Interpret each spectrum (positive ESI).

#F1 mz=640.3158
**INTENSE, over 50%** 640.3158 [precursor]
**MODERATE, 15 to 50%** 437.2359 [C18H38NaO10+]
**FAINT, up to 15%** 438.2385,138.0549,133.0858,89.0598 [C4H9O2+],75.0442,70.0654
Call: Ion C26H51NNaO15+, likely [M+Na]+ of C26H51NO15; structure open. Another ion of the same compound would help confirm this. (p = 0.83). Retention time: 2.5 min.

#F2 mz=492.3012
**INTENSE, over 50%** 89.0597 [C4H9O2+],87.0441 [C4H7O2+]
**MODERATE, 15 to 50%** 175.0967 [C8H15O4+],133.0858,131.0702 [C6H11O3+]
**FAINT, up to 15%** 447.3489,371.2280 [C16H35O9+],327.2008 [C14H31O8+],283.1751,239.1497 [C10H23O6+],219.1222 [C10H19O5+],177.1121 [C8H17O4+],120.0808,113.0595 [C6H9O2+],103.0390 [C4H7O3+],95.0491,90.0632,86.0965,73.0288,72.0811,70.0655,69.0337,59.0496
Call: Ion formula probably C20H46NO12+. (p = 0.68). Retention time: 2.5 min.

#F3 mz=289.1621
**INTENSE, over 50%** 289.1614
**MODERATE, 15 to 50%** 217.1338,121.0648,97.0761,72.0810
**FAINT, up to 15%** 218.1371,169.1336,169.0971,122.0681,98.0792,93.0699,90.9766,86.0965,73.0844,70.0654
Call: The ion is C12H26NaO6+. Another ion of the same compound would help confirm this. Retention time: 2.5 min.

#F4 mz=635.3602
**INTENSE, over 50%** 204.0868 [C8H14NO5+],138.0550 [C7H8NO2+],126.0550 [C6H8NO2+]
**MODERATE, 15 to 50%** 415.2539 [C18H39O10+],186.0761 [C8H12NO4+],168.0655 [C8H10NO3+],133.0859,89.0597 [C4H9O2+]
**FAINT, up to 15%** 205.0901,177.1122 [C8H17O4+],144.0655 [C6H10NO3+],139.0585,98.0600,84.0445 [C4H6NO+]
Call: Ion C26H55N2O15+, likely [M+NH4]+ of C26H51NO15; structure open. (p = 0.89). Retention time: 2.5 min.
Structure candidates for C26H51NO15 [M+NH4]+, most likely first: CC(=O)NC1C(OCCOCCOCCOCCOCCOCCOCCOCCOCCO)OC(CO)C(O)C1O (in silico) 0.17 | other 0.83

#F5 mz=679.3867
**INTENSE, over 50%** 204.0868 [C8H14NO5+],138.0550 [C7H8NO2+],126.0550 [C6H8NO2+]
**MODERATE, 15 to 50%** 186.0762 [C8H12NO4+],168.0656 [C8H10NO3+],133.0860,89.0597 [C4H9O2+]
**FAINT, up to 15%** 459.2801 [C20H43O11+],205.0900,177.1121 [C8H17O4+],144.0656 [C6H10NO3+],98.0599,87.0441,84.0445 [C4H6NO+]
Call: Ion C28H59N2O16+, likely [M+NH4]+ of C28H55NO16; structure open. (p = 0.89). Retention time: 2.6 min.
Structure candidates for C28H55NO16 [M+NH4]+, most likely first: CC(=O)NC1C(OCCOCCOCCOCCOCCOCCOCCOCCOCCOCCO)OC(CO)C(O)C1O (in silico) 0.15 | CC(=O)NCC1OC(OCCOCCOCCOCCOCCOCCOCCOCCOCCOCCO)C(O)C(O)C1O (in silico) 0.03 | other 0.82

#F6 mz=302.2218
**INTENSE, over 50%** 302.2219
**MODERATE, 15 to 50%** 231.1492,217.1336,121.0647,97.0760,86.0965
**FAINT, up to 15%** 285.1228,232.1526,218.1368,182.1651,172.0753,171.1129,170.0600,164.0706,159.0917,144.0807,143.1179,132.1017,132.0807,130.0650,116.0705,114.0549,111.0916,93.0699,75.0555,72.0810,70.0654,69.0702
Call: By mass alone: 159.0917 C10H11N2+, 144.0807 C10H10N+, 143.1179 C7H15N2O+, 132.0807 C9H10N+, 121.0647 C8H9O+, 111.0916 C6H11N2+, 97.0760 C5H9N2+, 86.0965 C5H12N+, 72.0810 C4H10N+, 70.0654 C4H8N+. Formula candidates: C18H28N3O+, score 0.33. Retention time: 2.6 min.

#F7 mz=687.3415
**INTENSE, over 50%** 687.3413 [precursor]
**MODERATE, 15 to 50%** 525.2879 [C22H46NaO12+]
**FAINT, up to 15%** 526.2939,525.3670,138.0550,133.0861,113.0600,89.0599 [C4H9O2+]
Call: Ion C28H56NaO17+, likely [M+Na]+ of C28H56O17; structure open. (p = 0.78). Retention time: 2.7 min.
Structure candidates for C28H56O17 [M+Na]+, most likely first: OCCOCCOCCOCCOCCOCCOCCOCCOCCOCCOCCOC1OC(CO)C(O)C(O)C1O (in silico) 0.18 | other 0.82

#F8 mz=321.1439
**INTENSE, over 50%** 182.0812 [C9H12NO3+],164.0707 [C9H10NO2+]
**FAINT, up to 15%** 204.0439,189.1148,183.0849,166.0861,165.0742,136.0758 [C8H10NO+],129.1023 [C6H13N2O+],122.0601 [C7H8NO+],120.0808 [C8H10N+],116.0706 [C5H10NO2+],94.0652,86.0965 [C5H12N+],72.0810,70.0654 [C4H8N+]
Call: Ion formula probably C16H21N2O5+. A better scan would help confirm this. (p = 0.77). Retention time: 2.6 min.

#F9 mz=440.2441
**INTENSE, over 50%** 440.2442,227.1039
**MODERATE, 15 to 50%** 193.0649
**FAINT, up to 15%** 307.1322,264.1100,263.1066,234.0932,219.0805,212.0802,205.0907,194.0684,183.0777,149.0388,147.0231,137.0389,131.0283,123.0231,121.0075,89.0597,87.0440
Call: Ion formula probably C17H39NNaO10+. Another ion of the same compound would help confirm this. Retention time: 2.6 min.

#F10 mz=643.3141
**INTENSE, over 50%** 643.3150 [precursor]
**MODERATE, 15 to 50%** 481.2612 [C20H42NaO11+]
**FAINT, up to 15%** 638.7053,482.2646,325.3408,229.1554,183.1494,140.0793,138.0546,133.0861,120.9679,89.0597 [C4H9O2+],87.0440 [C4H7O2+],70.0654,63.0084,53.0617,51.9845
Call: Ion formula probably C26H52NaO16+. A better scan would help confirm this. (p = 0.69). Retention time: 2.5 min.

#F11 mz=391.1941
**INTENSE, over 50%** 391.1947 [precursor],149.0234 [C8H5O3+]
**FAINT, up to 15%** 337.2127,333.1518,331.1733 [C15H24N4NaO3+],319.1357,248.1272 [C14H18NO3+],247.1265,233.1317,230.1164 [C14H16NO2+],187.0862,167.0341 [C8H7O4+],136.0753,133.0853,130.0652,120.0808 [C8H10N+],116.0706 [C5H10NO2+],110.0714,89.0597,86.0965 [C5H12N+],84.0809 [C5H10N+],72.0810 [C4H10N+],71.0858 [C5H11+],70.0654 [C4H8N+],57.0704 [C4H9+]
Call: Ion C17H28N4NaO5+, likely [M+Na]+ of C17H28N4O5; structure open. Another ion of the same compound would help confirm this. (p = 0.75). Retention time: 2.7 min.

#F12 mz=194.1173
**INTENSE, over 50%** 120.0808 [C8H10N+]
**MODERATE, 15 to 50%** 194.1172 [precursor],89.0597
**FAINT, up to 15%** 152.0704 [C8H10NO2+],151.1229,136.1119,135.0803,135.0439 [C8H7O2+],133.0858,131.0489 [C9H7O+],126.0549,124.1120 [C8H14N+],121.0842,121.0648 [C8H9O+],116.0704,107.0491,105.0698,103.0543 [C8H7+],98.0965,98.0600 [C5H8NO+],86.0964 [C5H12N+],84.9597,84.0809,72.0813,70.0654 [C4H8N+],58.0658,56.9653
Call: Tentatively Ethyl L-phenylalanate, CCOC(=O)C(N)Cc1ccccc1 (C11H15NO2, [M+H]+). (p = 0.65). Retention time: 2.6 min.
Structure candidates for C11H15NO2 [M+H]+, most likely first: Ethyl L-phenylalanate, CCOC(=O)C(N)Cc1ccccc1 0.65 | other 0.35

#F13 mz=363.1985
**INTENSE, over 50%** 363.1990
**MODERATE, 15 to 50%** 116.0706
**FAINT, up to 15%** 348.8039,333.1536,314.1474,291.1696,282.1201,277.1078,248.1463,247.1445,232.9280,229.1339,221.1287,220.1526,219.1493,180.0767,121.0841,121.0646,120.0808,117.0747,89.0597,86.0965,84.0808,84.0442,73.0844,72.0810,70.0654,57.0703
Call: By mass alone: 120.0808 C8H10N+, 116.0706 C5H10NO2+, 89.0597 C4H9O2+, 86.0965 C5H12N+, 84.0808 C5H10N+, 72.0810 C4H10N+, 70.0654 C4H8N+. Retention time: 2.6 min.

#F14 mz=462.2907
**INTENSE, over 50%** 133.0859,89.0597 [C4H9O2+],87.0441 [C4H7O2+]
**MODERATE, 15 to 50%** 177.1121 [C8H17O4+],131.0703 [C6H11O3+]
**FAINT, up to 15%** 383.2274,371.2276 [C16H35O9+],327.2008,221.1386,219.1227,175.0965 [C8H15O4+],134.0892,103.0753 [C5H11O2+],103.0390 [C4H7O3+],90.0629,59.0495 [C3H7O+]
Call: [M+NH4]+ of C19H40O11; a weak lead is OCCOCCOCCOCCOCCOCCOCCOCCOCCOCO or something close to it. (p = 0.51). Retention time: 2.6 min.

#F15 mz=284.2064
**INTENSE, over 50%** 133.0859,117.0910 [C6H13O2+],89.0598 [C4H9O2+],73.0650 [C4H9O+]
**MODERATE, 15 to 50%** 267.1799 [C12H27O6+]
**FAINT, up to 15%** 268.1831,239.1489 [C10H23O6+],191.0384,177.1121,170.0601,161.1172,144.0808,139.1232,134.0890,130.0652,121.0647 [C8H9O+],118.0940,114.0550,110.0715,107.0704,90.0630,87.0441,86.0965,72.0811,70.0654,57.0704
Call: Tentatively 3,6,9,12,15-Pentaoxaheptadecan-1-ol, CCOCCOCCOCCOCCOCCO (C12H26O6, [M+NH4]+). (p = 0.61). Retention time: 2.5 min.
Structure candidates for C12H26O6 [M+NH4]+, most likely first: 3,6,9,12,15-Pentaoxaheptadecan-1-ol, CCOCCOCCOCCOCCOCCO 0.61 | other 0.39

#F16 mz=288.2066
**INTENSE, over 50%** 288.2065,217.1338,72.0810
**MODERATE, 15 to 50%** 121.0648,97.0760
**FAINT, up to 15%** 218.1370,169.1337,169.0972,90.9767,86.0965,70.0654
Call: Formula candidates: C17H26N3O+, score 0.88. Top candidate: [M+H]+ of C17H25N3O. If C17H26N3O+: peaks explained: 217.1338 C13H17N2O+, 169.1337 C9H17N2O+, 121.0648 C8H9O+, 97.0760 C5H9N2+, 72.0810 C4H10N+. Retention time: 2.5 min.

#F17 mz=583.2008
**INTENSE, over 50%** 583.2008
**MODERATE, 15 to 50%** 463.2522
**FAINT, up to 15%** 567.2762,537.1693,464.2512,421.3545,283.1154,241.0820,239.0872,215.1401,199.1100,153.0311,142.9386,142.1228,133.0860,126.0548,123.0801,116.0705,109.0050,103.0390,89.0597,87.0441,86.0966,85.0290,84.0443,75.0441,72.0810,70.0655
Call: By mass alone: 116.0705 C5H10NO2+, 103.0390 C4H7O3+, 89.0597 C4H9O2+, 87.0441 C4H7O2+, 86.0966 C5H12N+, 84.0443 C4H6NO+, 75.0441 C3H7O2+, 72.0810 C4H10N+, 70.0655 C4H8N+. Retention time: 2.5 min.

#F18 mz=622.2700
**INTENSE, over 50%** 525.2883 [C22H46NaO12+]
**MODERATE, 15 to 50%** 70.0654 [C4H8N+]
**FAINT, up to 15%** 526.2899,525.3671,510.2896,397.2072,324.1306,233.0698,195.0882,186.0767,138.0550 [C7H8NO2+],133.0861,126.0551 [C6H8NO2+],89.0599 [C4H9O2+],86.0968,84.0444,81.0341,75.0443
Call: Ion formula probably C22H49NNaO15S+. Another ion of the same compound would help confirm this. (p = 0.70). Retention time: 2.7 min.

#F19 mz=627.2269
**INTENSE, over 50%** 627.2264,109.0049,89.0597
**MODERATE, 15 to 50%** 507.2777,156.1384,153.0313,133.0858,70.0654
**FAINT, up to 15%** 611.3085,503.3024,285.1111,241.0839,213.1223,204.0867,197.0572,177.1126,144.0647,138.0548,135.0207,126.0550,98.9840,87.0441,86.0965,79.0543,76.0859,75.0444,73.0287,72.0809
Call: By mass alone: 156.1384 C9H18NO+, 126.0550 C6H8NO2+, 89.0597 C4H9O2+, 87.0441 C4H7O2+, 86.0965 C5H12N+, 79.0543 C6H7+, 75.0444 C3H7O2+, 70.0654 C4H8N+. Retention time: 2.7 min.

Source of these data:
Organism or sample type: Homo sapiens
MS platform: Q Exactive
Study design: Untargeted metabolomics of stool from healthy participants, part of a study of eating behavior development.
Method: C18 RP-UHPLC, Q Exactive, positive mode
Clinical group: healthy
Material: stool
Extract: ethanol-water (9:1)
Data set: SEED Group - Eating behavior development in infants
